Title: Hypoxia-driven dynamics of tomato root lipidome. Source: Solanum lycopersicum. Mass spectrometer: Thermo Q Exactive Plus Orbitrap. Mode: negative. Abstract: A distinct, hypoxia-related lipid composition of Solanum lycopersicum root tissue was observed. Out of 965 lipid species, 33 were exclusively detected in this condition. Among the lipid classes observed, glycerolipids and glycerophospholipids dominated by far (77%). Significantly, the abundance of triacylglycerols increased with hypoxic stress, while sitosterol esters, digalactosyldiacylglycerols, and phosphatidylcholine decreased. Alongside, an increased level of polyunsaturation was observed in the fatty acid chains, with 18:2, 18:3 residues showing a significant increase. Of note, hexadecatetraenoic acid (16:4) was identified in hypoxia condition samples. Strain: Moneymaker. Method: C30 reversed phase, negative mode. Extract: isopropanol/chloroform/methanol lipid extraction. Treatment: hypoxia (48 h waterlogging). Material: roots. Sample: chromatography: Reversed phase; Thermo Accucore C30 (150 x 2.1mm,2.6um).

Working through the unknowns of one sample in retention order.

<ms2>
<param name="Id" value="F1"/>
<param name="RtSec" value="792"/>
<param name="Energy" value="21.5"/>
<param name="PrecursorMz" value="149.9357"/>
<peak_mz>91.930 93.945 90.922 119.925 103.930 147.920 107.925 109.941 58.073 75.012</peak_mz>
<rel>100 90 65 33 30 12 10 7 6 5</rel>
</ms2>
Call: Likely inorganic or metal-containing ion. Estimated probability 0.80.

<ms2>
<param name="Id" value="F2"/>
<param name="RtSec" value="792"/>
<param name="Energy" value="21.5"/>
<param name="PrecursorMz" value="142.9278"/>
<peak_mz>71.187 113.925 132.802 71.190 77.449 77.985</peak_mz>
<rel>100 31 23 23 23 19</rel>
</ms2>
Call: Likely inorganic or metal-containing ion. This scan alone may not settle the call. Estimated probability 0.78.

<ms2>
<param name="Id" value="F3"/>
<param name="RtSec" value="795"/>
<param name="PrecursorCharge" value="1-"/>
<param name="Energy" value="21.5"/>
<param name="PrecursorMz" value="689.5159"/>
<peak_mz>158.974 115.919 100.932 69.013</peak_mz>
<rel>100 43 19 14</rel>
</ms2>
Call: Likely inorganic or metal-containing ion. Estimated probability 0.80.

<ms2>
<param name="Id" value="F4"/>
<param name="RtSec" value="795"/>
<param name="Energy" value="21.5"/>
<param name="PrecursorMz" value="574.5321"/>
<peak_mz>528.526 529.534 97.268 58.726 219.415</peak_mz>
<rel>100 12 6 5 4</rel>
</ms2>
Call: Likely inorganic or metal-containing ion. This scan alone may not settle the call. Estimated probability 0.78.

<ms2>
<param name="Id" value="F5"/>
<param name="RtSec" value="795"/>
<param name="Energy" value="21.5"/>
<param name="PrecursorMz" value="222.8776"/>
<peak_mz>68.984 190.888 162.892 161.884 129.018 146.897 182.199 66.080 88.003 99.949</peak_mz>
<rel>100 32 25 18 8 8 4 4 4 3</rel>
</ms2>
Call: Likely inorganic or metal-containing ion. This scan alone may not settle the call. Estimated probability 0.78.

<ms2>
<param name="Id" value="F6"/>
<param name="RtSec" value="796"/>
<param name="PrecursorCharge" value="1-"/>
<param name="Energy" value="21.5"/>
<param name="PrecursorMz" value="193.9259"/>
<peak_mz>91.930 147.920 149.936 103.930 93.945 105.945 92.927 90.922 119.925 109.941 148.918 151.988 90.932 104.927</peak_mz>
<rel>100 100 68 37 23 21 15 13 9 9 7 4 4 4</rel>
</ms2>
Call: Likely inorganic or metal-containing ion. Estimated probability 0.80.

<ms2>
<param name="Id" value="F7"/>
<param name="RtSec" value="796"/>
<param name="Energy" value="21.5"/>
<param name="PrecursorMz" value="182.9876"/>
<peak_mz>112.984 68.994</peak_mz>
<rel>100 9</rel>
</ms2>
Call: Likely inorganic or metal-containing ion. This scan alone may not settle the call. Estimated probability 0.78.

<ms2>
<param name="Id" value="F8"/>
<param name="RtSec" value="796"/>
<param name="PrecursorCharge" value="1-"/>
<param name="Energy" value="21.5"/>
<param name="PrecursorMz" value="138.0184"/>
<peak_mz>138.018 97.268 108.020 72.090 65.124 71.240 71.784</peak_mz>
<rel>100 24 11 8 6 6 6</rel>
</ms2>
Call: Likely inorganic or metal-containing ion. This scan alone may not settle the call. Estimated probability 0.78.

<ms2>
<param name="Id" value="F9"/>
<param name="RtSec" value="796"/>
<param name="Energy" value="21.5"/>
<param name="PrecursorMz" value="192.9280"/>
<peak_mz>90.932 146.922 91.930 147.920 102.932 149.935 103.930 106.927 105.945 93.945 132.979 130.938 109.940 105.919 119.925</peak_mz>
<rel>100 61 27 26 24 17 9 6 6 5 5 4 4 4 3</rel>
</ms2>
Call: Likely inorganic or metal-containing ion. Estimated probability 0.80.

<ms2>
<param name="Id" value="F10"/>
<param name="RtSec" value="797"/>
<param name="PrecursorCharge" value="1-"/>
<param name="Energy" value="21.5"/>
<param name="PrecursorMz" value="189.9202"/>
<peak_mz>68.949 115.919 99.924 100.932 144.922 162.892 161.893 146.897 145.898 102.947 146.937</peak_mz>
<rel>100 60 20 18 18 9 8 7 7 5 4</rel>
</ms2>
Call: Likely inorganic or metal-containing ion. Estimated probability 0.80.

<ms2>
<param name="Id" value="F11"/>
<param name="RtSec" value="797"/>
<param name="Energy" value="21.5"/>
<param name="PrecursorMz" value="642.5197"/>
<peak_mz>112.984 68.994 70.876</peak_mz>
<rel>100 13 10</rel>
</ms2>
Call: Likely inorganic or metal-containing ion. Estimated probability 0.65.

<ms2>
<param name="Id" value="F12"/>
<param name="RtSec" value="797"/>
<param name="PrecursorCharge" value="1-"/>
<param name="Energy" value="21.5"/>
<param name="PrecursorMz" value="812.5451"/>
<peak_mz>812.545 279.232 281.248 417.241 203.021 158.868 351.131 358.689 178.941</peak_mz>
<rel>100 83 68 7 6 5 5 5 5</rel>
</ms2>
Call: Likely formula C44H80NO10P ([M-H]-, ion C44H79NO10P-). This scan alone may not settle the call. Estimated probability 0.90.
Peak assignments: 812.545 C44H79NO10P- (precursor); 417.241 C21H38O6P-; 281.248 C18H33O2-; 279.232 C18H31O2-

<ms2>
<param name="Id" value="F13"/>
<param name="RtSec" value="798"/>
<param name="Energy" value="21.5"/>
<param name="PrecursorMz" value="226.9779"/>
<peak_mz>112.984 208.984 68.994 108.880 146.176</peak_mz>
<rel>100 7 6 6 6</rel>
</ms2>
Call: Likely inorganic or metal-containing ion. Estimated probability 0.65.

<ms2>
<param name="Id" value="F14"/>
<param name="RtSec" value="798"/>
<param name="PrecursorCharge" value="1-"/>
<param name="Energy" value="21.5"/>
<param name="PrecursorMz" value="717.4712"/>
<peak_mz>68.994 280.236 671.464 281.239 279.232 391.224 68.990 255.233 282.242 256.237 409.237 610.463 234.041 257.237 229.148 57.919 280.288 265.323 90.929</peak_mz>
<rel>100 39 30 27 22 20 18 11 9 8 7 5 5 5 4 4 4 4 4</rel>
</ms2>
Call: Best ion formula, uncertain: C38H70O10P-.

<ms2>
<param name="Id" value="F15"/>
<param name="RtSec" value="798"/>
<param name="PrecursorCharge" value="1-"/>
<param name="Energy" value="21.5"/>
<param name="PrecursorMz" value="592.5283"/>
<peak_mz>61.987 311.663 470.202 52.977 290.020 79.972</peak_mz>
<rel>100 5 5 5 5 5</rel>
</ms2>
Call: Likely inorganic or metal-containing ion. Estimated probability 0.65.

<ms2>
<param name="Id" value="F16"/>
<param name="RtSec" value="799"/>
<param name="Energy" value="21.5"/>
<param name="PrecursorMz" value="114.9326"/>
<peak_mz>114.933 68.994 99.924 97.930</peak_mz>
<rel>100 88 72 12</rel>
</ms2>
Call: Likely inorganic or metal-containing ion. This scan alone may not settle the call. Estimated probability 0.78. The spectrum may be mixed.

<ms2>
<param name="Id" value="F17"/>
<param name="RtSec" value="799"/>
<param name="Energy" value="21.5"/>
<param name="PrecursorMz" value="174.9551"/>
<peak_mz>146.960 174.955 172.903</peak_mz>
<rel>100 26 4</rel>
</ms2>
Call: Likely inorganic or metal-containing ion. This scan alone may not settle the call. Estimated probability 0.78.

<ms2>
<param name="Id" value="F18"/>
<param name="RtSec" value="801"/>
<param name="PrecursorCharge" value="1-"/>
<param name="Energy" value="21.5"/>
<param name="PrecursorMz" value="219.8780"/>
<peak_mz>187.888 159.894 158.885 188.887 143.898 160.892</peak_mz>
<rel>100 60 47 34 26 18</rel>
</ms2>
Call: Likely inorganic or metal-containing ion. Estimated probability 0.80.

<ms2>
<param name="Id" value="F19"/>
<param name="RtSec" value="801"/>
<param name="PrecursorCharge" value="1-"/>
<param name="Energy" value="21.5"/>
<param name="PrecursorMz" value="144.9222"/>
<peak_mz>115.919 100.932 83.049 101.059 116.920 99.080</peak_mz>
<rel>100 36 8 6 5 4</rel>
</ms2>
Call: Likely inorganic or metal-containing ion. Estimated probability 0.80.

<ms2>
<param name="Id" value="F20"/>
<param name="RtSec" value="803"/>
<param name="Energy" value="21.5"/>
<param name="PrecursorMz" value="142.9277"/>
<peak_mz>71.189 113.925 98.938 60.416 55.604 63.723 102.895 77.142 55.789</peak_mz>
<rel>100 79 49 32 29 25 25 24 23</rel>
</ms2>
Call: Likely inorganic or metal-containing ion. This scan alone may not settle the call. Estimated probability 0.78.

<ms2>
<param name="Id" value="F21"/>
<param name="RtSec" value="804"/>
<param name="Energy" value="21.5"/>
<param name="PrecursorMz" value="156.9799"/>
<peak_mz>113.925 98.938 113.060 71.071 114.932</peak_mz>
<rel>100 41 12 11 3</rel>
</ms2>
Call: Likely inorganic or metal-containing ion. Estimated probability 0.80.

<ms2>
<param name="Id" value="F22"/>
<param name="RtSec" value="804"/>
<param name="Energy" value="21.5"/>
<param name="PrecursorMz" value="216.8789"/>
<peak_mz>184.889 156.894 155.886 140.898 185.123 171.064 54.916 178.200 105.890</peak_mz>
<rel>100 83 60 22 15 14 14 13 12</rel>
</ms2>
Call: Likely inorganic or metal-containing ion. Estimated probability 0.80.
